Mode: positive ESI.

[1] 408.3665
1. 195.1226/999 = C8H19O5+
2. 391.3417/794 = C22H47O5+ (NH3 lost)
3. 408.3663/564 = precursor
4. 133.0863/156
5. 89.0607/152
6. 177.1125/59
7. 151.0966/48 = C6H15O4+
8. 149.0227/37
Assignment: Tentatively 2-[2-[2-(2-tetradecoxyethoxy)ethoxy]ethoxy]ethanol, CCCCCCCCCCCCCCOCCOCCOCCOCCO or a related isomer (C22H46O5, [M+NH4]+). Likely class: Organooxygen compounds. Confidence 0.51. Elutes at 2.6 min.
Structure candidates for C22H46O5 [M+NH4]+, most likely first: 2-[2-[2-(2-tetradecoxyethoxy)ethoxy]ethoxy]ethanol, CCCCCCCCCCCCCCOCCOCCOCCOCCO, p=0.51 | not listed, p=0.49

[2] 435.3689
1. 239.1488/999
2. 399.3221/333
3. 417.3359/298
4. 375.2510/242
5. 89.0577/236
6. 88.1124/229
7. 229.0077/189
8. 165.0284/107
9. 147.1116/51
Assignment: Ion formula probably C24H51O6+. A better scan would help confirm this. Elutes at 2.6 min.

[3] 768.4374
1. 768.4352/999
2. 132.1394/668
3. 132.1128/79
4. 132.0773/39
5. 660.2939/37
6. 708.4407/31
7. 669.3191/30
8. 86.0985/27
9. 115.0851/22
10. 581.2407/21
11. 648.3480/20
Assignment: By mass alone: 132.1394 C7H18NO+, 132.1128 C5H14N3O+. Elutes at 2.6 min.

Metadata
Organism: Rattus norvegicus
Study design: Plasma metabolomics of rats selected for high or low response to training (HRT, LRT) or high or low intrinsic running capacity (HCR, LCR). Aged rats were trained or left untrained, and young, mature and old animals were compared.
This injection: method: RP LC-QTOF; material: plasma
Data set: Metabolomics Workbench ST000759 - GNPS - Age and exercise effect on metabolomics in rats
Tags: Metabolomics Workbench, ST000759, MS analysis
